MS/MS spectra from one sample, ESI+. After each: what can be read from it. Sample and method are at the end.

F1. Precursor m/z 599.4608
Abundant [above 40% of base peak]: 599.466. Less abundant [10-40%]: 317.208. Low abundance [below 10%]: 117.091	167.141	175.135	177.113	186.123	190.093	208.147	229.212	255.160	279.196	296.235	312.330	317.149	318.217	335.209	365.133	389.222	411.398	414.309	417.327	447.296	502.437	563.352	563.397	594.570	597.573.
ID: Tentative composition C38H63O5+. A better scan would help confirm this. tR 9.4 min.

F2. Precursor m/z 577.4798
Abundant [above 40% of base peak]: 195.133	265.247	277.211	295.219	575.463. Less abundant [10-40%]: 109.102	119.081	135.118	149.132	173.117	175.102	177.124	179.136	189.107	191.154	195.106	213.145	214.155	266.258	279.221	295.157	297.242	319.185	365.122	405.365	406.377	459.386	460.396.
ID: Tentative composition C36H65O5+. A better scan would help confirm this. Much of the strong signal is not assigned to this ion. tR 9.5 min.

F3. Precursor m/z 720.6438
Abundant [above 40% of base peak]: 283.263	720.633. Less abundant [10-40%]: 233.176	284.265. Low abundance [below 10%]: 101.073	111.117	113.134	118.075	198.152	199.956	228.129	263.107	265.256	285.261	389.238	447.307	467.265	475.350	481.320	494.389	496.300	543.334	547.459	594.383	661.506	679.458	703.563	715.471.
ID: Fragments with one fitting formula: 113.134 C8H17+, 101.073 C4H9N2O+. tR 9.5 min.

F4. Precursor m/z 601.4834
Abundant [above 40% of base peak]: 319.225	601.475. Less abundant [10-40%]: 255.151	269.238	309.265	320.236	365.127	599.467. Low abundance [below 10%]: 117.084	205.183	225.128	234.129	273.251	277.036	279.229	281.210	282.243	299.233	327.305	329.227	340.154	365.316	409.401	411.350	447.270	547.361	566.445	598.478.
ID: Tentative composition C36H66NaO5+. This ion alone may not settle the call. tR 9.6 min.

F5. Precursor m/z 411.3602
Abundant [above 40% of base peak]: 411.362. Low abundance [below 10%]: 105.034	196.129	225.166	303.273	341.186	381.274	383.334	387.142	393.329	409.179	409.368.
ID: Tentative composition C29H47O+. A better scan would help confirm this. tR 9.7 min.

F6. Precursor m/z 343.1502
Abundant [above 40% of base peak]: 163.075 [C10H11O2+ (piece *CC(C)OC(=O)c1ccccc1)]. Less abundant [10-40%]: 105.034 [C7H5O+ benzoyl]	106.037	163.050	300.156	341.260.
ID: [M+H]+ of C20H22O5, probably Di(propylene glycol) dibenzoate, CC(COCC(C)OC(=O)c1ccccc1)OC(=O)c1ccccc1. A better scan would help confirm this. (p = 0.75). tR 9.8 min.
Possible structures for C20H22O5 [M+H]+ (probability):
0.75 Di(propylene glycol) dibenzoate, CC(COCC(C)OC(=O)c1ccccc1)OC(=O)c1ccccc1
0.05 2-(2-benzoyloxypropoxy)propyl benzoate, CC(COC(=O)c1ccccc1)OCC(C)OC(=O)c1ccccc1
0.05 3-(3-benzoyloxypropoxy)propyl benzoate, O=C(OCCCOCCCOC(=O)c1ccccc1)c1ccccc1
0.15 not listed

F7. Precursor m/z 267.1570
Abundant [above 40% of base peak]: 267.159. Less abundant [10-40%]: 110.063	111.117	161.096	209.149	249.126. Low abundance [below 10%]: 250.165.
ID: Tentative composition C15H23O4+. A better scan would help confirm this. tR 9.8 min.

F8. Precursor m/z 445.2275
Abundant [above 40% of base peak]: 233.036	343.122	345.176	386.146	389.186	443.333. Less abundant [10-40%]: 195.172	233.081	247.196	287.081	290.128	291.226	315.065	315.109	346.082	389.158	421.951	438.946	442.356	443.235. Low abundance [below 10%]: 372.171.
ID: Tentative composition C20H39NaO7P+. A better scan would help confirm this. tR 9.9 min.

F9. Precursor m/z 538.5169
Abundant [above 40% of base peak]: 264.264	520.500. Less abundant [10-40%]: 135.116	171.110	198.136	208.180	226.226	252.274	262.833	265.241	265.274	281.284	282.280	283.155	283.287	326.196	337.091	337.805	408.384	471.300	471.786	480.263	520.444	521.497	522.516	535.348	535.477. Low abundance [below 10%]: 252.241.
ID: Ion formula C34H68NO3+; adduct and structure open. tR 9.9 min.

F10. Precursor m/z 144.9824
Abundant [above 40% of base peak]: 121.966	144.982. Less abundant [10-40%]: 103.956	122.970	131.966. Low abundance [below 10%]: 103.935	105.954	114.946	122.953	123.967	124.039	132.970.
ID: Tentative composition C5H2N2NaS+. A better scan would help confirm this. Much of the strong signal is not assigned to this ion. tR 9.9 min.

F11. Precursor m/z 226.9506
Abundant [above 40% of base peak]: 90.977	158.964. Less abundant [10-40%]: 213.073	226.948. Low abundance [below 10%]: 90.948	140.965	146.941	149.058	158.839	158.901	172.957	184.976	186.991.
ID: Likely salt cluster ion: C3HO4F3Na3+. A better scan would help confirm this. (p = 0.95). tR 9.9 min.

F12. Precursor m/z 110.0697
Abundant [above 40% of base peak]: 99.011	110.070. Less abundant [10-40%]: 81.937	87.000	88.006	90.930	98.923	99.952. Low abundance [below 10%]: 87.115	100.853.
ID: Tentative composition C5H8N3+. A better scan would help confirm this. Much of the strong signal is not assigned to this ion. tR 9.9 min.

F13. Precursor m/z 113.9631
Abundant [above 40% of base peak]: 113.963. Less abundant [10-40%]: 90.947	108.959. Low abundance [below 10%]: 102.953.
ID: Likely inorganic or metal-containing ion. (p = 0.80). tR 10.0 min.

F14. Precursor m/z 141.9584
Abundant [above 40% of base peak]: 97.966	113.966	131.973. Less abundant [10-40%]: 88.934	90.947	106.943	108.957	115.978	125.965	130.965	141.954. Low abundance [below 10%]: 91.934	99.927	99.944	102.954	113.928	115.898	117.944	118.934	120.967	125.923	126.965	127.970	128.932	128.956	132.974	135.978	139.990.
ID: Likely inorganic or metal-containing ion. (p = 0.80). tR 10.0 min.

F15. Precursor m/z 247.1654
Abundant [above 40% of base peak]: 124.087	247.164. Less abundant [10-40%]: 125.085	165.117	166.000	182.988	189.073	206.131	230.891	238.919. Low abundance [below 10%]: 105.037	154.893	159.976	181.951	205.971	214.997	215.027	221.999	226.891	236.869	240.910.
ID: Ion formula C12H19N6+; adduct and structure open. A better scan would help confirm this. tR 10.0 min.

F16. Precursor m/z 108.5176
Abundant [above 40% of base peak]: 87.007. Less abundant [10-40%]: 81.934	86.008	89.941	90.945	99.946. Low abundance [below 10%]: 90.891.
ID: Likely inorganic or metal-containing ion. A better scan would help confirm this. (p = 0.78). tR 10.0 min.

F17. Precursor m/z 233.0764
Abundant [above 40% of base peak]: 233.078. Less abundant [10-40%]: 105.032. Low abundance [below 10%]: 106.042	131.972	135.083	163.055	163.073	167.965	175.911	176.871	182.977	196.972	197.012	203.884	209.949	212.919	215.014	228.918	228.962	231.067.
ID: Tentative composition C11H14NaO4+. This ion alone may not settle the call. tR 10.0 min.

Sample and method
Species: Homo sapiens
Acquired on: maXis
Method: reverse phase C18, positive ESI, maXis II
Clinical group: deceased
Material: skin swab
Extract: 80% methanol
Treatment: decomposition of donor body outdoors
Study: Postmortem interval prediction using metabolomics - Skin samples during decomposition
